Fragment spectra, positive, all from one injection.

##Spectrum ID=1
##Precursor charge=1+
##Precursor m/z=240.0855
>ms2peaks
70.0655;26.8 "C4H8N+"
84.0810;40.8 "C5H10N+"
89.0599;34.3 "C4H9O2+"
125.0235;74.9 "C6H5O3+"
134.0967;53.2 "C9H12N+"
164.0709;37.8 "C9H10NO2+"
168.0659;38.0 "C8H10NO3+"
176.0706;25.0 "C10H10NO2+"
182.0814;27.5 "C9H12NO3+"
193.1000;37.4
193.1341;35.4
194.0813;39.2 "C10H12NO3+"
221.0939;28.3
221.1295;30.0
222.0769;40.7 "C11H12NO4+"
222.1127;64.9
223.1100;31.2
240.0864;100.0 "precursor"
Assignment: Tentative composition C11H14NO5+. This scan alone may not settle the call. (p = 0.78). RT = 53 s

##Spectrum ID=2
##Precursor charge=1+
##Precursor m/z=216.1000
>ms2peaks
70.0655;19.4 "C4H8N+"
81.0338;20.9 "C5H5O+"
86.0966;10.1
93.0700;5.0 "C7H9+"
95.0857;5.1 "C7H11+"
96.0445;25.0 "C5H6NO+"
98.0602;4.8 "C5H8NO+"
100.0757;4.2 "C5H10NO+"
121.0649;100.0 "C8H9O+"
128.1071;25.8
136.0758;8.5 "C8H10NO+"
152.1068;4.0
170.0272;7.5
170.1177;5.0
198.0223;4.6
198.1127;10.3
216.1020;18.7 "precursor"
Assignment: Likely formula C13H13NO2 ([M+H]+, ion C13H14NO2+). (p = 0.79). RT = 55 s

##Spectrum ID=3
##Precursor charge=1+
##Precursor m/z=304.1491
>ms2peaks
70.0292;18.7 "C3H4NO+"
84.0446;7.5 "C4H6NO+"
85.0286;14.0 "C4H5O2+"
86.0966;100.0 "C5H12N+"
100.0394;8.1 "C4H6NO2+"
121.0649;7.8 "C8H9O+"
127.0503;27.5 "C5H7N2O2+"
129.0547;70.7 "C6H9O3+"
130.0500;8.0 "C5H8NO3+"
132.1020;57.9 "C6H14NO2+"
143.1181;25.1 "C7H15N2O+"
145.0609;32.8 "C5H9N2O3+"
156.1022;11.0 "C8H14NO2+"
168.1022;26.4 "C9H14NO2+"
173.0560;25.5 "C6H9N2O4+"
189.1235;17.2 "C8H17N2O3+"
229.0735;7.2
240.1345;30.6 "C11H18N3O3+"
Assignment: Likely formula C12H21N3O6 ([M+H]+, ion C12H22N3O6+). This scan alone may not settle the call. (p = 0.83). RT = 49 s

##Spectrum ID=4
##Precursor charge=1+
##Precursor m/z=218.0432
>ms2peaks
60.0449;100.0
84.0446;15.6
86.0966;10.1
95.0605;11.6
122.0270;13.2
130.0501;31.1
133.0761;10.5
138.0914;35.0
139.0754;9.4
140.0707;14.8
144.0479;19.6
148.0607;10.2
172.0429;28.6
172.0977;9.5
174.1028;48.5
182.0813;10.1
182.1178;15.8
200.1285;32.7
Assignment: The ion is C9H9NNaO4+. Another ion of the same compound would help confirm this. RT = 49 s

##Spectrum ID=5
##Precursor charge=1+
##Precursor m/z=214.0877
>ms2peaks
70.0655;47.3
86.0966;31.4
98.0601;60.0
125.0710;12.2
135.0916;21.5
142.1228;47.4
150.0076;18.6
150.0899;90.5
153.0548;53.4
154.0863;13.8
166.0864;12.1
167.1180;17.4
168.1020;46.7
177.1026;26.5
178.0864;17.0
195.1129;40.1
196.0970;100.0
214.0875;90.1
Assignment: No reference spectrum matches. No formula scored well. Small ions: 135.0916 C8H11N2+. RT = 62 s

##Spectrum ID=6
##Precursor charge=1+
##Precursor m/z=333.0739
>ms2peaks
72.0812;6.2 "C4H10N+"
85.0286;7.4 "C4H5O2+"
86.0967;4.6 "C5H12N+"
141.0117;70.2 "C5H5N2OS+"
156.1022;12.4 "C8H14NO2+"
157.0499;13.3 "C7H9O4+"
158.1179;5.0
169.0069;100.0 "C6H5N2O2S+"
187.1079;7.9 "C8H15N2O3+"
201.0330;63.4 "C7H9N2O3S+ (*n1cc(CC(=O)OC)c(=O)[nH]c1=S)"
210.0763;9.1 "C10H12NO4+"
211.0794;6.4 "C11H15O2S+"
Assignment: Likely COC(=O)Cc1cn(C2OC(CO)C(O)C2O)c(=S)[nH]c1=O (C12H16N2O7S, [M+H]+). Likely class: Pyrimidine nucleosides. (p = 0.73). RT = 56 s.
Structure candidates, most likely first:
  73% COC(=O)Cc1cn(C2OC(CO)C(O)C2O)c(=S)[nH]c1=O as [M+H]+
  4% COC(=O)CSc1[nH]c(=O)cc[n+]1C1OC(CO)C(O)C1O as [M+H]+
  23% other

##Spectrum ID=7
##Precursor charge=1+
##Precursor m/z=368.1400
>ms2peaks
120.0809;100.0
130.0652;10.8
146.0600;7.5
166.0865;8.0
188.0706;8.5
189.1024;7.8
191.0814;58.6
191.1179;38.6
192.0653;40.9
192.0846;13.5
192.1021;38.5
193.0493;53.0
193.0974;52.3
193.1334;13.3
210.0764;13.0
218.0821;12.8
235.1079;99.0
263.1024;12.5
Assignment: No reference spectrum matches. No formula scored well. Small ions: 130.0652 C9H8N+, 120.0809 C8H10N+. Often a marker: 120.0809 (phenylalanine immonium); isomers are possible. RT = 58 s

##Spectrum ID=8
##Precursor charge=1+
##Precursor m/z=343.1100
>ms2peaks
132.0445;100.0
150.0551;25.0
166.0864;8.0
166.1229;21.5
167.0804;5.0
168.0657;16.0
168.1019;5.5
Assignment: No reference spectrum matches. Candidate ion formulas, none certain: C12H20N2NaO8+ (91% of fragment height). RT = 58 s

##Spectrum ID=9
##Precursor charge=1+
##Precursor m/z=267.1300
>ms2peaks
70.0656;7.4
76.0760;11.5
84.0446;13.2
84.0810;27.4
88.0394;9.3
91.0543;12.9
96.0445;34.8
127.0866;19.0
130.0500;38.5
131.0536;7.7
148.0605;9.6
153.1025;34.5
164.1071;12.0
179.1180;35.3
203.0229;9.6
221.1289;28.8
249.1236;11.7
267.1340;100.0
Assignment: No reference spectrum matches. No formula scored well. Small ions: 130.0500 C5H8NO3+, 88.0394 C3H6NO2+, 84.0810 C5H10N+, 84.0446 C4H6NO+, 76.0760 C3H10NO+, 70.0656 C4H8N+. Often a marker: 84.0810 (lysine or pipecolate immonium), 84.0446 (glutamate or glutamine fragment), 70.0656 (proline immonium); isomers are possible. RT = 57 s

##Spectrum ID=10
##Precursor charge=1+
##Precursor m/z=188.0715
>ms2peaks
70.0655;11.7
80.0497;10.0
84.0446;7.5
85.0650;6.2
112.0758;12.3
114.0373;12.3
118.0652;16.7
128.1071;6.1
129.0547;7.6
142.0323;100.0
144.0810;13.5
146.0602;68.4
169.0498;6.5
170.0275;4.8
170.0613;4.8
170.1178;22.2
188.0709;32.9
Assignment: Tentative composition C11H10NO2+. Possibly formed in the source. RT = 52 s

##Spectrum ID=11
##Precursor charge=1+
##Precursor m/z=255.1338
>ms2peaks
81.0338;8.3 "C5H5O+"
84.0810;33.1 "C5H10N+"
85.0286;8.7 "C4H5O2+"
105.0336;48.0 "C7H5O+"
112.0506;100.0
130.0864;8.0 "C6H12NO2+"
134.0966;28.5 "C9H12N+"
148.1122;45.2 "C10H14N+"
150.0915;19.6 "C9H12NO+"
167.1181;14.0 "C9H15N2O+"
175.1232;52.5 "C11H15N2+"
191.1182;8.8 "C11H15N2O+"
192.1019;14.6 "C11H14NO2+"
209.0965;66.0
209.1276;24.3 "C11H17N2O2+"
213.1235;13.1 "C10H17N2O3+"
237.1237;12.2 "C12H17N2O3+"
255.1343;31.3 "precursor"
Assignment: Likely formula C12H18N2O4 ([M+H]+, ion C12H19N2O4+). (p = 0.85). RT = 61 s.
Structure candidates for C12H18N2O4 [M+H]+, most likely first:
  24% pyrraline, NC(CCCCn1c(C=O)ccc1CO)C(=O)O
  76% other

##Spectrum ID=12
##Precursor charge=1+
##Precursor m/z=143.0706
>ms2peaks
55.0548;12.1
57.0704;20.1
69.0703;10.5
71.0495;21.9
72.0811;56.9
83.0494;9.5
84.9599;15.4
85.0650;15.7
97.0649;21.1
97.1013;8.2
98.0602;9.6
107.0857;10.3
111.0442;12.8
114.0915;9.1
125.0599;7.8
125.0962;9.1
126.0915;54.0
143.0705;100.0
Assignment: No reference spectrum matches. No formula scored well. Mass differences fit CH4O to 111.0442, CH2O2 to 97.0649, C2H2O3 to 69.0703, C3H2O3 to 57.0704. Small ions: 69.0703 C5H9+, 57.0704 C4H9+, 55.0548 C4H7+. RT = 52 s

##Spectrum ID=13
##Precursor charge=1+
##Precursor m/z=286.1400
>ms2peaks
84.0446;5.7 "C4H6NO+"
84.0810;6.0 "C5H10N+"
85.0287;9.5 "C4H5O2+"
85.0398;7.7 "C3H5N2O+"
86.0966;34.5 "C5H12N+"
99.0554;9.0 "C4H7N2O+"
113.1074;6.2 "C6H13N2+"
123.0442;6.0 "C7H7O2+"
127.0503;22.7 "C5H7N2O2+"
130.0501;11.2 "C5H8NO3+"
141.1023;62.9 "C7H13N2O+"
155.0452;8.1 "C6H7N2O3+"
169.0973;16.9 "C8H13N2O2+"
183.1130;5.5 "C9H15N2O2+"
186.0197;7.5
211.1081;100.0 "C10H15N2O3+"
240.1350;22.7 "C11H18N3O3+"
267.1348;5.2
Assignment: Likely formula C12H19N3O5 ([M+H]+, ion C12H20N3O5+). (p = 0.75). RT = 55 s

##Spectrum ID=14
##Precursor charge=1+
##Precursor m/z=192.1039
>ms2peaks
57.0704;7.9 "C4H9+"
75.0266;20.0 "C3H7S+"
108.0478;5.9 "C3H10NOS+"
128.1070;100.0 "C7H14NO+"
146.0602;16.6
192.1021;7.5
Assignment: Likely formula C8H17NO2S ([M+H]+, ion C8H18NO2S+). (p = 0.71). RT = 56 s

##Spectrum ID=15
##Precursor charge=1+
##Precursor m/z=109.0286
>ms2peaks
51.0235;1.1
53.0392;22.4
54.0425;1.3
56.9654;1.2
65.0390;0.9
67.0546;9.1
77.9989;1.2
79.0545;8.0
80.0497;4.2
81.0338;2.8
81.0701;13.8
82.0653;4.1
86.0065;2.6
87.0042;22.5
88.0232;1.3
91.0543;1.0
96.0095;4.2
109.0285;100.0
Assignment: The ion is C6H5O2+. RT = 62 s

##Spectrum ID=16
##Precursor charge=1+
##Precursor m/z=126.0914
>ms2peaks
53.0391;5.3 "C4H5+"
69.0339;6.2 "C4H5O+"
71.0495;23.5 "C4H7O+"
79.0182;5.8
79.0545;7.0 "C6H7+"
80.0498;16.2 "C5H6N+"
81.0337;40.5 "C5H5O+"
81.0701;22.4 "C6H9+"
82.0654;17.3 "C5H8N+"
84.0446;17.7 "C4H6NO+"
84.9599;17.9
85.0650;10.7 "C5H9O+"
98.0602;27.8 "C5H8NO+"
99.0442;100.0
108.0445;11.1
109.0286;17.7
109.0650;6.0 "C7H9O+"
126.0915;93.4 "precursor"
Assignment: The ion is C7H12NO+. (p = 0.95). RT = 51 s

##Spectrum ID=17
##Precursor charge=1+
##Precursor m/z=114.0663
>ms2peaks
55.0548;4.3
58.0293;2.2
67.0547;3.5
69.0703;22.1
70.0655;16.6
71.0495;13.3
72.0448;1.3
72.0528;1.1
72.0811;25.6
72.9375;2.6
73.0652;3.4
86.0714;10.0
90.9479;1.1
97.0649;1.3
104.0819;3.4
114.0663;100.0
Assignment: Tentative composition C4H8N3O+. This scan alone may not settle the call. RT = 62 s

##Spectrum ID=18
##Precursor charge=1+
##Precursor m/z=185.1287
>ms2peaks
98.0601;6.3 "C5H8NO+"
100.0757;6.5 "C5H10NO+"
109.0285;45.7
110.0318;6.4
125.1074;25.3 "C7H13N2+"
126.0914;100.0 "C7H12NO+"
143.1180;13.1 "C7H15N2O+"
185.1286;18.0 "precursor"
Assignment: Tentatively N-[3-(2-oxopyrrolidin-1-yl)propyl]acetamide, CC(=O)NCCCN1CCCC1=O (C9H16N2O2, [M+H]+). (p = 0.52). RT = 58 s.
Structure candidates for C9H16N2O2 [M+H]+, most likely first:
  52% N-[3-(2-oxopyrrolidin-1-yl)propyl]acetamide, CC(=O)NCCCN1CCCC1=O
  48% other

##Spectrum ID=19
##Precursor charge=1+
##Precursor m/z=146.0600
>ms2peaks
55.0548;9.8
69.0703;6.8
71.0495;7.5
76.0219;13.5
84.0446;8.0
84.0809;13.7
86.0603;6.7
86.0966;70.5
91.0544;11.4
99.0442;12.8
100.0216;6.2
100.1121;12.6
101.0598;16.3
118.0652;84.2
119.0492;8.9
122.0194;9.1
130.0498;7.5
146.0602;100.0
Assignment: The ion is C9H8NO+. Possibly formed in the source. RT = 58 s

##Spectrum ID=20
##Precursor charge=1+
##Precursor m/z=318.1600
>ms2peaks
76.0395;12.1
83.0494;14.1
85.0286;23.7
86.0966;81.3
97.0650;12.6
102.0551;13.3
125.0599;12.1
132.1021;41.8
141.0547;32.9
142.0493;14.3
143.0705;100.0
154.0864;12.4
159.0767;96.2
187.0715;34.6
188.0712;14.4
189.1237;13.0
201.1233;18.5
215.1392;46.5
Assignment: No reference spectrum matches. No formula scored well. Small ions: 102.0551 C4H8NO2+, 86.0966 C5H12N+, 85.0286 C4H5O2+, 76.0395 C2H6NO2+. Often a marker: 86.0966 (leucine or isoleucine immonium); isomers are possible. RT = 57 s

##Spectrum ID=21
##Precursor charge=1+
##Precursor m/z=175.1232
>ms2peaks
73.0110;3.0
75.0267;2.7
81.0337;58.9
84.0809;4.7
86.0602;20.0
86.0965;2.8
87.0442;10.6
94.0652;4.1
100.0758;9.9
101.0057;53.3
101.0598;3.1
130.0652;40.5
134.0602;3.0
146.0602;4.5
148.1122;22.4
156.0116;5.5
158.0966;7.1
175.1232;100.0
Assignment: Tentative composition C11H15N2+. This scan alone may not settle the call. RT = 52 s

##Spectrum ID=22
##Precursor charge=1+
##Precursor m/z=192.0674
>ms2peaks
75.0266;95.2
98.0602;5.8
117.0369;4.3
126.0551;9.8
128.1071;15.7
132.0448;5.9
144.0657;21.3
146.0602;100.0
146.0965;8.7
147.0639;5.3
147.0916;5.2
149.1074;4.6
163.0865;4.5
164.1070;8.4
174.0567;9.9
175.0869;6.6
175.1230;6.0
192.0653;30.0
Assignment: Tentative composition C10H10NO3+. RT = 53 s

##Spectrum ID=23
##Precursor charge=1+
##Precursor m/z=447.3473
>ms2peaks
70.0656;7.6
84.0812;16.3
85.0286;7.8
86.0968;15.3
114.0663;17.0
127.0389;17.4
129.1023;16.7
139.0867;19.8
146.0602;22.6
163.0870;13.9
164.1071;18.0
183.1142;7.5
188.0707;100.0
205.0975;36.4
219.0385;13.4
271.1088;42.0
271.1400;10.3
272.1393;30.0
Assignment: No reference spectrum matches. No formula scored well. Small ions: 86.0968 C5H12N+, 85.0286 C4H5O2+, 84.0812 C5H10N+, 70.0656 C4H8N+. Often a marker: 86.0968 (leucine or isoleucine immonium), 84.0812 (lysine or pipecolate immonium); isomers are possible. RT = 58 s

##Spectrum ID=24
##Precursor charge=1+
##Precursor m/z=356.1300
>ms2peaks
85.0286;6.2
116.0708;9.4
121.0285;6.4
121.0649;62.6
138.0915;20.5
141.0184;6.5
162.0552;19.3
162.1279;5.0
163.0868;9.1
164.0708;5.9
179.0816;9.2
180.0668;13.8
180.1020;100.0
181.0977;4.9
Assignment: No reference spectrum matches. Candidate ion formulas, none certain: C11H22N3O10+ (100% of fragment height). Small ions: 162.1279 C11H16N+, 116.0708 C5H10NO2+, 85.0286 C4H5O2+. RT = 52 s

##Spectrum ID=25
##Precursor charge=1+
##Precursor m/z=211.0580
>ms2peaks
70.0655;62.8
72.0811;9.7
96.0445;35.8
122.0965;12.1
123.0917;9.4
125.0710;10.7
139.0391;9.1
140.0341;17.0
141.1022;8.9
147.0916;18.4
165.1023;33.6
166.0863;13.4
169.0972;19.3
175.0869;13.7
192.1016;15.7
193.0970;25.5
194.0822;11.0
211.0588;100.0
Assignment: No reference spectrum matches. No formula scored well. Small ions: 140.0341 C6H6NO3+. RT = 62 s

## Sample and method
Organism or sample type: Homo sapiens
Instrument: Q Exactive
Sample: extract: methanol; clinical group: healthy; material: urine; method: C18 positive ESI, Q Exactive
Data set: Amerindians UrbanizationGradient
Tags: feces, urine, skin, urban
